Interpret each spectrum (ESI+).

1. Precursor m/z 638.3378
1. 215.143 | 5.9% [C15H19O+]
2. 223.051 | 7.9% [C11H12O3P+]
3. 271.205 | 12.1% [C19H27O+]
4. 279.114 | 11.2% [C15H20O3P+]
5. 335.176 | 17.9%
6. 453.121 | 14.7% [C21H27O7P2+ (loss of C12H27N)]
7. 509.183 | 32.2% [C25H35O7P2+ (loss of C8H19N)]
8. 565.246 | 46.1% [C29H43O7P2+ (loss of C4H11N)]
9. 621.308 | 100.0% [C33H51O7P2+ (loss of NH3)]
10. 622.358 | 6.6%
11. 622.750 | 7.4%
12. 622.948 | 5.9%
13. 623.130 | 16.2%
14. 638.335 | 12.0% [C33H54NO7P2+ precursor]
ID: Ion formula probably C33H54NO7P2+. (p = 0.59). Observed at 4.7 min.
Chance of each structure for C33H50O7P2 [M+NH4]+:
- CC(C)(C)c1ccc(OP2OCC3(CO2)COP(=O)(Oc2ccc(C(C)(C)C)cc2C(C)(C)C)OC3)c(C(C)(C)C)c1 (39%)
- not listed (61%)

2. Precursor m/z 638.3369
1. 453.123 | 4.8% [C21H27O7P2+ (loss of C12H27N)]
2. 509.183 | 20.8% [C25H35O7P2+ (loss of C8H19N)]
3. 565.246 | 15.8% [C29H43O7P2+ (loss of C4H11N)]
4. 621.310 | 100.0% [C33H51O7P2+ (loss of NH3)]
5. 638.336 | 23.3% [C33H54NO7P2+ precursor]
ID: Ion formula probably C33H54NO7P2+. (p = 0.59). Observed at 5.0 min.
Chance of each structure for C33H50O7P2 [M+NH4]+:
- CC(C)(C)c1ccc(OP2OCC3(CO2)COP(=O)(Oc2ccc(C(C)(C)C)cc2C(C)(C)C)OC3)c(C(C)(C)C)c1 (39%)
- not listed (61%)

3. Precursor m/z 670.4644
1. 119.084 | 12.8%
2. 239.236 | 10.6% [C16H31O+]
3. 385.295 | 36.9% [C22H41O5+]
4. 501.359 | 23.0% [C31H49O5+ (loss of C9H15NO2)]
5. 519.367 | 68.5% [C31H51O6+ (loss of C9H13NO)]
6. 653.441 | 100.0% [C40H61O7+ (loss of NH3)]
7. 670.468 | 91.4% [C40H64NO7+ precursor]
ID: Ion formula probably C40H64NO7+. (p = 0.62). Observed at 5.1 min.

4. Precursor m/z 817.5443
1. 217.157 | 3.9%
2. 219.175 | 30.8% [C15H23O+]
3. 260.160 | 3.1% [C11H22N3O4+]
4. 346.170 | 3.3% [C27H22+•]
5. 564.346 | 24.6% [C33H46N3O5+]
6. 576.266 | 2.4%
7. 632.325 | 7.2%
8. 632.355 | 4.7% [C38H50NO7+ (loss of C10H23N3)]
9. 660.423 | 3.7% [C41H58NO6+ (loss of C7H15N3O)]
10. 688.399 | 13.9% [C40H54N3O7+ (loss of C8H19N)]
11. 744.460 | 8.6% [C44H62N3O7+ (loss of C4H11N)]
12. 759.577 | 8.0%
13. 782.508 | 12.1% [C48H68N3O6+ (loss of H2O + NH3)]
14. 817.547 | 100.0% [C48H73N4O7+ precursor]
ID: Ion C48H73N4O7+, likely [M+NH4]+ of C48H69N3O7; structure open. (p = 0.72). Observed at 5.3 min.
Chance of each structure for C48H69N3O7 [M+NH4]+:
- CC(C)(C)c1cc(Cn2c(=O)n(Cc3cc(C(C)(C)C)c(O)c(C(C)(C)C)c3)c(=O)n(C(O)c3cc(C(C)(C)C)c(O)c(C(C)(C)C)c3)c2=O)cc(C(C)(C)C)c1O (in silico) (12%)
- CC(C)(C)c1cc(Cn2c(=O)n(Cc3cc(C(C)(C)C)c(O)c(C(C)(C)C)c3)c(=O)n(Cc3cc(C(C)(C)C)c(O)c(C(C)(C)CO)c3)c2=O)cc(C(C)(C)C)c1O (in silico) (4%)
- not listed (84%)

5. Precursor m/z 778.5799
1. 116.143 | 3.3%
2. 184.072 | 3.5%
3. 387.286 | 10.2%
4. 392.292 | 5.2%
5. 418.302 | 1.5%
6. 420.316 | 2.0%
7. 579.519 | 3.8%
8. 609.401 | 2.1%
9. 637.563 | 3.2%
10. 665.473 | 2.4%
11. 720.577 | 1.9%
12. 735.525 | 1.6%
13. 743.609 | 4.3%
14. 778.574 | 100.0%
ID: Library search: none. No confident formula. Mass differences fit C2H8NO4P to 637.563. Small ions: 116.143 C7H18N+. Observed at 7.6 min.

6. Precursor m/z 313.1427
1. 91.055 | 71.0% [C7H7+]
2. 149.023 | 100.0% [C8H5O3+ (loss of C11H16O)]
3. 170.048 | 9.2%
4. 170.081 | 4.1%
5. 205.085 | 33.3% [C12H13O3+ (loss of C7H8O)]
6. 222.119 | 4.7%
7. 269.033 | 5.2%
8. 281.234 | 5.3%
9. 296.162 | 4.1%
ID: [M+H]+ of C19H20O4; probably Benzyl butyl phthalate, CCCCOC(=O)c1ccccc1C(=O)OCc1ccccc1 or a near isomer. (p = 0.80). Observed at 8.1 min.
Chance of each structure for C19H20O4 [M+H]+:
- Benzyl butyl phthalate, CCCCOC(=O)c1ccccc1C(=O)OCc1ccccc1 (44%)
- not listed (56%)

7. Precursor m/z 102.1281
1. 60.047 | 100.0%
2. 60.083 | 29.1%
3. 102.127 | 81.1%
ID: Ion formula probably C6H16N+. Observed at 8.4 min.

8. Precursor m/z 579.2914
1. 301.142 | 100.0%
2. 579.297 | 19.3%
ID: Ion formula probably C32H44NaO8+. This scan alone may not settle the call. (p = 0.75). Observed at 8.6 min.

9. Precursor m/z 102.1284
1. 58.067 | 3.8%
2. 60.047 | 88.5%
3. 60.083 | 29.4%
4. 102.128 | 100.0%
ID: Ion formula probably C6H16N+. Observed at 8.6 min.

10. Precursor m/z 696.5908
1. 59.062 | 15.3%
2. 293.209 | 8.8%
3. 311.223 | 14.8% [C18H31O4+]
4. 369.353 | 100.0% [C27H45+]
5. 579.528 | 6.9%
6. 581.540 | 78.9%
7. 679.571 | 18.0%
ID: The ion is C45H78NO4+. This scan alone may not settle the call. (p = 0.96). Observed at 8.8 min.

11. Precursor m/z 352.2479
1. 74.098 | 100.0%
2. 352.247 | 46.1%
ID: Ion formula probably C20H34NO4+. This scan alone may not settle the call. Observed at 11.5 min.

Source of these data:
Sample origin: Homo sapiens
Neuropathy: present
Clinical group: diabetic
Method: reversed-phase LC-MS positive mode QTOF
Material: plasma
Study: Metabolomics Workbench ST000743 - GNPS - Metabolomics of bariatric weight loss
